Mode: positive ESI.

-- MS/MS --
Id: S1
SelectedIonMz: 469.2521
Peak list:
451.2431; 7 = C23H35N2O7+ loss of H2O
353.2067; 24 = C18H29N2O5+
309.1800; 59 = C16H25N2O4+
291.1696; 47 = C16H23N2O3+
204.1380; 23 = C13H18NO+
161.1323; 8 = C12H17+
161.0807; 12 = C7H13O4+
107.0701; 7 = C4H11O3+
99.0439; 100 = C5H7O2+
88.0392; 18 = C3H6NO2+
Call: Tentative composition C23H37N2O8+. Estimated probability 0.51. RT 220 s.

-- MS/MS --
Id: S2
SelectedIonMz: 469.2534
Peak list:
407.2168; 5 = C21H31N2O6+ loss of C2H6O2
397.2327; 4 = C20H33N2O6+ loss of C3H4O2
353.2067; 8 = C18H29N2O5+
309.1799; 16 = C16H25N2O4+
291.1695; 29 = C16H23N2O3+
265.1541; 3
247.1436; 7 = C14H19N2O2+
204.1380; 16 = C13H18NO+
202.1222; 5 = C13H16NO+
161.0807; 3
117.0544; 5 = C5H9O3+
107.0701; 6 = C4H11O3+
99.0439; 100 = C5H7O2+
89.0596; 4
88.0392; 9 = C3H6NO2+
Call: Tentative composition C23H37N2O8+. Estimated probability 0.51. RT 223 s.

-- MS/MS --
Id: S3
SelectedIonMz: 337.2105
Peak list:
337.2115; 28 = C18H29N2O4+ precursor
291.1696; 100 = C16H23N2O3+ loss of C2H6O
248.1641; 26 = C15H22NO2+ loss of C3H7NO2
245.1281; 21
221.1647; 7 = C13H21N2O+
220.1331; 3
219.1491; 13 = C13H19N2O+
202.1223; 61 = C13H16NO+
200.1068; 4
174.1275; 4 = C12H16N+
168.1017; 20 = C9H14NO2+
159.1167; 89 = C12H15+
157.1011; 9 = C12H13+
145.1010; 5 = C11H13+
131.0854; 11 = C10H11+
128.0704; 4
117.0697; 8 = C9H9+
102.0548; 33 = C4H8NO2+
99.0439; 28 = C5H7O2+
90.0549; 7 = C3H8NO2+
81.0699; 32 = C6H9+
79.0543; 7 = C6H7+
Call: Ion C18H29N2O4+, likely [M+H]+ of C18H28N2O4; structure open. Estimated probability 0.84. RT 224 s.

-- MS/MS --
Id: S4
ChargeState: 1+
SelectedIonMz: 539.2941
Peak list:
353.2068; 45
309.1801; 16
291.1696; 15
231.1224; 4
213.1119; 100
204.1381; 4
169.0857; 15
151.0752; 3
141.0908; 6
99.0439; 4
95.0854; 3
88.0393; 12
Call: Low-mass fragments fit 141.0908 C8H13O2+, 88.0393 C3H6NO2+. Candidate ion formulas, none certain: C27H43N2O9+, score 0.27. RT 226 s.

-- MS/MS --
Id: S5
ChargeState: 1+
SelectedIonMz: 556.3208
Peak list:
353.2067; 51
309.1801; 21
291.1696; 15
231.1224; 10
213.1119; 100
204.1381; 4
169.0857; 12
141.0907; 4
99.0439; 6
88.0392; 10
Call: Low-mass fragments fit 99.0439 C5H7O2+, 88.0392 C3H6NO2+. Candidate ion formulas, none certain: C27H46N3O9+, score 0.15. RT 226 s.

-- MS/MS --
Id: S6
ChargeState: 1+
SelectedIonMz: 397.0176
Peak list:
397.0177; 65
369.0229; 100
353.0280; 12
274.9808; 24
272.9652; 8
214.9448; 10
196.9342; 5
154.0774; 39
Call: Neutral losses: CO to 369.0229, CO2 to 353.0280. Candidate ion formulas, none certain: C19H14BrN2O3+, score 0.18. RT 228 s.

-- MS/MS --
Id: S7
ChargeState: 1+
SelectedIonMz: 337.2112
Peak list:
337.2110; 5 = C18H29N2O4+ precursor
291.1694; 100 = C16H23N2O3+ loss of C2H6O
248.1638; 18 = C15H22NO2+ loss of C3H7NO2
245.1279; 23
219.1488; 11 = C13H19N2O+
202.1221; 84 = C13H16NO+
200.1065; 6
174.1274; 6 = C12H16N+
168.1015; 12 = C9H14NO2+
159.1165; 81 = C12H15+
157.1010; 10 = C12H13+
145.1008; 5 = C11H13+
131.0852; 10 = C10H11+
128.0703; 3
124.0754; 3
122.0597; 5 = C7H8NO+
117.0696; 9 = C9H9+
102.0547; 18 = C4H8NO2+
91.0540; 4
90.0548; 22 = C3H8NO2+
81.0698; 51 = C6H9+
79.0542; 8 = C6H7+
Call: Ion C18H29N2O4+, likely [M+H]+ of C18H28N2O4; structure open. Estimated probability 0.84. RT 230 s.

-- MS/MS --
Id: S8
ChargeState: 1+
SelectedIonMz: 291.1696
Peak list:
291.1693; 100 = C16H23N2O3+ precursor
273.1839; 7
245.1288; 7 = C14H17N2O2+ loss of C2H6O
219.1496; 11 = C13H19N2O+ loss of C3H4O2
202.1224; 23 = C13H16NO+ loss of C3H7NO2
161.1324; 17 = C12H17+
159.1167; 23 = C12H15+
149.0793; 8
148.0756; 7 = C9H10NO+
145.1010; 7 = C11H13+
135.0804; 6 = C9H11O+
133.1010; 8 = C10H13+
131.0854; 8 = C10H11+
119.0854; 9 = C9H11+
117.0695; 6 = C9H9+
113.0595; 7 = C6H9O2+
105.0699; 8 = C8H9+
102.0549; 10 = C4H8NO2+
91.0541; 7 = C7H7+
88.0393; 35 = C3H6NO2+
81.0700; 21 = C6H9+
79.0543; 6 = C6H7+
Call: Tentative composition C16H23N2O3+. Estimated probability 0.76. RT 232 s.

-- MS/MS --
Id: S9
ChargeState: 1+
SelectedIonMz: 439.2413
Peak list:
439.2412; 95 = C20H36N2NaO7+ precursor
367.2226; 14 = C19H31N2O5+ loss of CH5NaO2
353.2050; 5
339.1887; 30 = C15H28N2NaO5+
323.1962; 11 = C17H27N2O4+
313.1726; 10 = C13H26N2NaO5+
309.1800; 4 = C16H25N2O4+
305.1852; 9 = C17H25N2O3+
291.1696; 5
269.1832; 7 = C12H26N2NaO3+
218.1540; 5 = C14H20NO+
204.1380; 3
127.0752; 5 = C7H11O2+
117.0546; 4
113.0596; 45 = C6H9O2+
99.0440; 100 = C5H7O2+
88.0392; 7 = C3H6NO2+
Call: Tentative composition C20H36N2NaO7+. Another ion of the same compound would help confirm this. Estimated probability 0.62. RT 233 s.

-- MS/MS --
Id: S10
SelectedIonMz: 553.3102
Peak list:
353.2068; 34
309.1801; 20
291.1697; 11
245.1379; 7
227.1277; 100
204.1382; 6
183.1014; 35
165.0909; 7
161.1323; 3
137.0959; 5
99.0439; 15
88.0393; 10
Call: Candidate ion formulas, none certain: C28H45N2O9+, score 0.56. If C28H45N2O9+: peaks explained: 353.2068 C18H29N2O5+, 309.1801 C16H25N2O4+, 291.1697 C16H23N2O3+, 245.1379 C12H21O5+, 227.1277 C12H19O4+, 204.1382 C13H18NO+, 183.1014 C10H15O3+, 165.0909 C10H13O2+, 137.0959 C9H13O+, 99.0439 C5H7O2+, 88.0393 C3H6NO2+. RT 234 s.

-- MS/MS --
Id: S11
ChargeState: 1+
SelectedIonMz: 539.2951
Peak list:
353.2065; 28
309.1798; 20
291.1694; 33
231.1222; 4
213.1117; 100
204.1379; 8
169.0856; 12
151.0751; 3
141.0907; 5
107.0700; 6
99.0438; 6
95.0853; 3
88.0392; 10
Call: Candidate ion formulas, none certain: C27H43N2O9+, score 0.67. If right, neutral C27H42N2O9, [M+H]+. If C27H43N2O9+: fragments: 353.2065 C18H29N2O5+, 309.1798 C16H25N2O4+, 291.1694 C16H23N2O3+, 231.1222 C11H19O5+, 213.1117 C11H17O4+, 204.1379 C13H18NO+, 169.0856 C9H13O3+, 141.0907 C8H13O2+, 107.0700 C4H11O3+, 99.0438 C5H7O2+, 88.0392 C3H6NO2+. RT 237 s.

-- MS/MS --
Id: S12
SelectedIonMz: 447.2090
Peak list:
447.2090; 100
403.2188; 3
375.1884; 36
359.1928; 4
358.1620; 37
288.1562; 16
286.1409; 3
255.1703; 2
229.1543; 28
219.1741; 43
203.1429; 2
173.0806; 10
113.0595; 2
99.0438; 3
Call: Low-mass fragments fit 99.0438 C5H7O2+. Candidate ion formulas, none certain: C21H32N2NaO7+, score 0.24. RT 238 s.

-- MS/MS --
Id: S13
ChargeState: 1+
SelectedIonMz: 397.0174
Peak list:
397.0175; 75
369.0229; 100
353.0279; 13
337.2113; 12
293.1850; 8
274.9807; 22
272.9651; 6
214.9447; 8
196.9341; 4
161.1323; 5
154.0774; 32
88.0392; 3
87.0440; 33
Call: Neutral losses: CO to 369.0229, CO2 to 353.0279. Low-mass fragments fit 87.0440 C4H7O2+. Candidate ion formulas, none certain: C19H14BrN2O3+, score 0.18. RT 241 s.

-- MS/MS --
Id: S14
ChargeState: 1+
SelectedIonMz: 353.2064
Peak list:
353.2060; 3 = C18H29N2O5+ precursor
264.1588; 31 = C15H22NO3+ loss of C3H7NO2
117.0544; 13 = C5H9O3+
99.0439; 100 = C5H7O2+
88.0392; 4
Call: Tentative composition C18H29N2O5+. Estimated probability 0.68. RT 242 s.

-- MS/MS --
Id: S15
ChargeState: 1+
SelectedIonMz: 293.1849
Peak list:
293.1851; 38 = C16H25N2O3+ precursor
265.1544; 3
265.0620; 6
247.1438; 4
204.1380; 11 = C13H18NO+ loss of C3H7NO2
161.1322; 100 = C12H17+
159.1166; 9 = C12H15+
149.1322; 5 = C11H17+
147.1166; 9 = C11H15+
140.0704; 4
133.1009; 34 = C10H13+
128.0704; 4 = C6H10NO2+
119.0853; 18 = C9H11+
105.0697; 15 = C8H9+
105.0333; 4
102.0548; 13 = C4H8NO2+
100.0391; 5 = C4H6NO2+
95.0853; 6 = C7H11+
93.0697; 6 = C7H9+
91.0541; 12 = C7H7+
81.0699; 14 = C6H9+
79.0542; 10 = C6H7+
Call: Tentative composition C16H25N2O3+. Estimated probability 0.56. RT 243 s.

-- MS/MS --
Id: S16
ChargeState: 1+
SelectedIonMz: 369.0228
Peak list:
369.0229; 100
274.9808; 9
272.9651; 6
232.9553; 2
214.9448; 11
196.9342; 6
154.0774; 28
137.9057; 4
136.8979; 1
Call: Reads as inorganic or metal-containing ion. Estimated probability 0.80. RT 245 s.

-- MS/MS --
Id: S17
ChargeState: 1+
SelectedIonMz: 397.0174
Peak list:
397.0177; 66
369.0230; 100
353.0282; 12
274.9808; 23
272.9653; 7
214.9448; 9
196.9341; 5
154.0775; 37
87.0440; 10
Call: Neutral losses: CO to 369.0230, CO2 to 353.0282. Low-mass fragments fit 87.0440 C4H7O2+. Candidate ion formulas, none certain: C19H14BrN2O3+, score 0.18. RT 246 s.

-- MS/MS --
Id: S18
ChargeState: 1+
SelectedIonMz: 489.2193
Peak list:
489.2200; 100 = C23H34N2NaO8+ precursor
429.1993; 24 = C21H30N2NaO6+ loss of C2H4O2
417.1993; 39
403.1837; 3
401.2035; 2
375.1888; 14 = C18H28N2NaO5+
357.1783; 47 = C18H26N2NaO4+
331.1621; 2 = C16H24N2NaO4+
113.0596; 3 = C6H9O2+
99.0440; 2 = C5H7O2+
88.0393; 2 = C3H6NO2+
Call: Ion C23H34N2NaO8+, likely [M+Na]+ of C23H34N2O8; structure open. Estimated probability 0.86. RT 246 s.

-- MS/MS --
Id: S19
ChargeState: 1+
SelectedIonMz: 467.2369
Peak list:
407.2174; 13 = C21H31N2O6+ loss of C2H4O2
395.2173; 14 = C20H31N2O6+ loss of C3H4O2
291.1697; 10 = C16H23N2O3+
117.0545; 4 = C5H9O3+
105.0546; 5 = C4H9O3+
99.0440; 100 = C5H7O2+
88.0393; 11 = C3H6NO2+
87.0441; 78 = C4H7O2+
Call: Ion C23H35N2O8+, likely [M+H]+ of C23H34N2O8; structure open. Another ion of the same compound would help confirm this. Estimated probability 0.81. RT 246 s.

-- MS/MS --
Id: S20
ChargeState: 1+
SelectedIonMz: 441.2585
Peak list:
337.2117; 100 = C18H29N2O4+
293.1854; 7 = C16H25N2O3+
291.1697; 7 = C16H23N2O3+
161.1323; 6 = C12H17+
131.0702; 20 = C6H11O3+
99.0440; 23 = C5H7O2+
88.0393; 26 = C3H6NO2+
Call: Tentative composition C22H37N2O7+. Estimated probability 0.64. RT 247 s.

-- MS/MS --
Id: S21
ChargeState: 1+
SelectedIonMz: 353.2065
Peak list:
264.1588; 31 = C15H22NO3+ loss of C3H7NO2
117.0544; 12 = C5H9O3+
99.0439; 100 = C5H7O2+
Call: Tentative composition C18H29N2O5+. Estimated probability 0.68. RT 248 s.

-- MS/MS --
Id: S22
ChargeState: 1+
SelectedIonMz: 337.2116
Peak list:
337.2111; 37 = C18H29N2O4+ precursor
291.1697; 48 = C16H23N2O3+ loss of C2H6O
265.1629; 7
248.1641; 39 = C15H22NO2+ loss of C3H7NO2
245.1282; 8
236.1642; 9 = C14H22NO2+
202.1223; 26 = C13H16NO+
168.1017; 51 = C9H14NO2+
159.1167; 100 = C12H15+
147.1166; 10 = C11H15+
131.0854; 11 = C10H11+
128.0704; 8 = C6H10NO2+
117.0697; 10 = C9H9+
105.0697; 4 = C8H9+
102.0548; 53 = C4H8NO2+
100.0472; 9
99.0440; 25 = C5H7O2+
91.0541; 4 = C7H7+
90.0549; 7 = C3H8NO2+
88.0393; 14 = C3H6NO2+
81.0699; 38 = C6H9+
79.0543; 6 = C6H7+
Call: Ion C18H29N2O4+, likely [M+H]+ of C18H28N2O4; structure open. Estimated probability 0.84. RT 250 s.

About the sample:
Source: Homo sapiens
Acquired on: Q Exactive
Clinical group: no disease reported
Material: tooth powder
Extract: methanol-water (1:1)
Method: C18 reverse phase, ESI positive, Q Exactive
Project: phase2 1000 teeth
Repository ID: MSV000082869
